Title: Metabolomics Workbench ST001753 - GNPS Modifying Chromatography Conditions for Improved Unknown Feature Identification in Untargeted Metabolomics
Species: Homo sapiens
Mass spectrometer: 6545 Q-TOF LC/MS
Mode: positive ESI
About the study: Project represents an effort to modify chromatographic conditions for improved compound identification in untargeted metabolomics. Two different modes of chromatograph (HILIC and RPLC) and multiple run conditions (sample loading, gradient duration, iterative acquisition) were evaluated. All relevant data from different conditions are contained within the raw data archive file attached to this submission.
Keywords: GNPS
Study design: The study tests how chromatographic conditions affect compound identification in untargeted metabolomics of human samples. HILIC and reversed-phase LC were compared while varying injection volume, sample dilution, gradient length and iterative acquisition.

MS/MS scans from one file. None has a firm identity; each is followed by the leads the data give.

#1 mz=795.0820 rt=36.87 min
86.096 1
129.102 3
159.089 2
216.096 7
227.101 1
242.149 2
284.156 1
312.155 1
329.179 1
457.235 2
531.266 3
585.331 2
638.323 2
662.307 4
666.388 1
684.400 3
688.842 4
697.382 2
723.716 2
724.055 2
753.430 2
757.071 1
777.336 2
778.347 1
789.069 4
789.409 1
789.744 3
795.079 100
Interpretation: Small ions: 86.096 C5H12N+. Commonly read as 86.096 (leucine or isoleucine immonium), though other structures fit. No formula scored well. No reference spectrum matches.

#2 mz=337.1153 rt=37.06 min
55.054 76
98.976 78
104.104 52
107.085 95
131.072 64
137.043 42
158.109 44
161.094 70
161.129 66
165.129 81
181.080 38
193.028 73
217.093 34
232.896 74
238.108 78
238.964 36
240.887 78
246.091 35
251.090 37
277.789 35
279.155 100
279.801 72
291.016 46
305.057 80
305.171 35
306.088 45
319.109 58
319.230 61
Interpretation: Small ions: 107.085 C8H11+, 55.054 C4H7+. No formula scored well. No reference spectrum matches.

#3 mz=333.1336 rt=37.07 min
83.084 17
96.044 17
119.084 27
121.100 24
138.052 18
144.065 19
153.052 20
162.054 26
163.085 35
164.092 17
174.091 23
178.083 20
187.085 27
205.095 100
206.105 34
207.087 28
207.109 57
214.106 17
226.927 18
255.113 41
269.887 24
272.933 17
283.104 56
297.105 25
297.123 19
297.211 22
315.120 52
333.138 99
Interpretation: Small ions: 144.065 C6H10NO3+, 83.084 C6H11+. No formula scored well. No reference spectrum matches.

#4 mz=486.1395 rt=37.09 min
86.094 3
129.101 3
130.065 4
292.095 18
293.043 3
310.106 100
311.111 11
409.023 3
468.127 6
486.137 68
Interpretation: Losses from the precursor: C6H8O6 to 310.106. Assigned ions: 310.106 C18H16NO4+, 292.095 C18H14NO3+. [M+H]+ of C24H23NO10; a weak lead is O=C(CCc1nc(-c2ccc(O)cc2)c(-c2ccccc2)o1)OC1OC(C(=O)O)C(O)C(O)C1O or something close to it.
Candidates for C24H23NO10 [M+H]+, with the chance of each: O=C(CCc1nc(-c2ccc(O)cc2)c(-c2ccccc2)o1)OC1OC(C(=O)O)C(O)C(O)C1O: 36% | O=C(O)CCc1nc(-c2ccc(OC3OC(C(=O)O)C(O)C(O)C3O)cc2)c(-c2ccccc2)o1: 14% | other: 50%

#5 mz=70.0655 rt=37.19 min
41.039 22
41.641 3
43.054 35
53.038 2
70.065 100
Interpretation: Losses from the precursor: HCN to 43.054. Fragment formulas: 43.054 C3H7+, 41.039 C3H5+. Ion formula C4H8N+; adduct and structure open.

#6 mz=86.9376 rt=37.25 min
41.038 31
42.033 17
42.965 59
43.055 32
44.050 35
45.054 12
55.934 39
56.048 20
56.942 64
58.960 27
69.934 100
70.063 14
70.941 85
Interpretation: No formula scored well. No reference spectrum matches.

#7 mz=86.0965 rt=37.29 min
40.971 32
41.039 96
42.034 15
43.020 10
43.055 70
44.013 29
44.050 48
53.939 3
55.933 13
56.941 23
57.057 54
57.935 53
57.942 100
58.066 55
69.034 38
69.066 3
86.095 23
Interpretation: Losses from the precursor: C2H4 to 58.066, C3H6 to 44.050, C2H7N to 41.039. Ion C5H12N+, likely [M+H]+ of C5H11N; structure open. A better scan would help confirm this.

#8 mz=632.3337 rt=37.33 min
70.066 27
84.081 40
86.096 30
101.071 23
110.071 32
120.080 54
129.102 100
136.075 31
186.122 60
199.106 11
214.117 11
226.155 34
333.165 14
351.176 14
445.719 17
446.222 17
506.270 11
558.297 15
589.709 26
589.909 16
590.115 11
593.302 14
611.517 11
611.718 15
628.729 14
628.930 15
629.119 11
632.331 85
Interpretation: Small ions: 120.080 C8H10N+, 101.071 C4H9N2O+, 86.096 C5H12N+, 84.081 C5H10N+, 70.066 C4H8N+. Commonly read as 120.080 (phenylalanine immonium), 86.096 (leucine or isoleucine immonium), 84.081 (lysine or pipecolate immonium), though other structures fit. No formula scored well. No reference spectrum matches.

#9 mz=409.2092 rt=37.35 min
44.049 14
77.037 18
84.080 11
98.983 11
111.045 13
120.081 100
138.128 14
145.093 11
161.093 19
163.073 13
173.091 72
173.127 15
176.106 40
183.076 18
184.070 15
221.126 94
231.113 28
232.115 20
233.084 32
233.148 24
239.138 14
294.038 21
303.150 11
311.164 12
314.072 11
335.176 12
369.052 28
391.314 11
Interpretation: Small ions: 138.128 C9H16N+, 120.081 C8H10N+, 111.045 C6H7O2+, 84.080 C5H10N+, 44.049 C2H6N+. Commonly read as 120.081 (phenylalanine immonium), though other structures fit. No formula scored well. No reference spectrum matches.

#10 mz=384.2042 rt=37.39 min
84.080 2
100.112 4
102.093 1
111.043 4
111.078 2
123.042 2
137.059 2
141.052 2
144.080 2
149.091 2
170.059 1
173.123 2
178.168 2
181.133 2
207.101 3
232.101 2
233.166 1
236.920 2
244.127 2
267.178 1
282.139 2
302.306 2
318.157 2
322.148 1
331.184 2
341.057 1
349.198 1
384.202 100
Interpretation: Small ions: 149.091 C5H13N2O3+, 144.080 C10H10N+, 100.112 C6H14N+, 84.080 C5H10N+. Commonly read as 84.080 (lysine or pipecolate immonium), though other structures fit. No formula scored well. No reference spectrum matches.

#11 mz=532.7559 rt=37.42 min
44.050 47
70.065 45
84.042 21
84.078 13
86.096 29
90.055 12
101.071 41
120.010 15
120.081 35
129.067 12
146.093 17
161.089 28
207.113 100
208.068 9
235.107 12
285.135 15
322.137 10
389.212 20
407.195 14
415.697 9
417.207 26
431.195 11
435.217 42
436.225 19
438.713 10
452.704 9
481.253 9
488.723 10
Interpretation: Small ions: 120.081 C8H10N+, 101.071 C4H9N2O+, 86.096 C5H12N+, 70.065 C4H8N+, 44.050 C2H6N+. Commonly read as 120.081 (phenylalanine immonium), 86.096 (leucine or isoleucine immonium), 70.065 (proline immonium), though other structures fit. No formula scored well. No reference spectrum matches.

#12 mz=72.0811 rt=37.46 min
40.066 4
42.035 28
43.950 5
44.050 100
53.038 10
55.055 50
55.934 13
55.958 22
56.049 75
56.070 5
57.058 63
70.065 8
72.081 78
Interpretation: Losses from the precursor: NH3 to 55.055, C2H4 to 44.050. Tentative composition C4H10N+. This spectrum alone may not be enough to confirm it.

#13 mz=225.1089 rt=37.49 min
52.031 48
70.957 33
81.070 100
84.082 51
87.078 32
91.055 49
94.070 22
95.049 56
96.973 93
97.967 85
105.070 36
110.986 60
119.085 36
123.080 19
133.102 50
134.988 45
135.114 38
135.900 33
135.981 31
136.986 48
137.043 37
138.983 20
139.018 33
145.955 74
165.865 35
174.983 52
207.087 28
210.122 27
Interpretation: Small ions: 81.070 C6H9+. No formula scored well. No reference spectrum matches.

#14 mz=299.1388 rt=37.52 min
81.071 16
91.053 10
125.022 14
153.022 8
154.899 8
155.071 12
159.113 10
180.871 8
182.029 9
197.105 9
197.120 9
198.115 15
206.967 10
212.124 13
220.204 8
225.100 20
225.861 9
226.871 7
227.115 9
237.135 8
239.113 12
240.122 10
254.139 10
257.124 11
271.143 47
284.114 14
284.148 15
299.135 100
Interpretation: Losses from the precursor: CO to 271.143. Small ions: 81.071 C6H9+. No formula scored well. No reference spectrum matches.

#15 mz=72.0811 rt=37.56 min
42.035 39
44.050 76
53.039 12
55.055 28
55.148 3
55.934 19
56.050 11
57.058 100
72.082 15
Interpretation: Losses from the precursor: NH3 to 55.055, C2H4 to 44.050. Peaks explained: 56.050 C3H6N+, 55.055 C4H7+, 44.050 C2H6N+, 42.035 C2H4N+. Tentative composition C4H10N+.
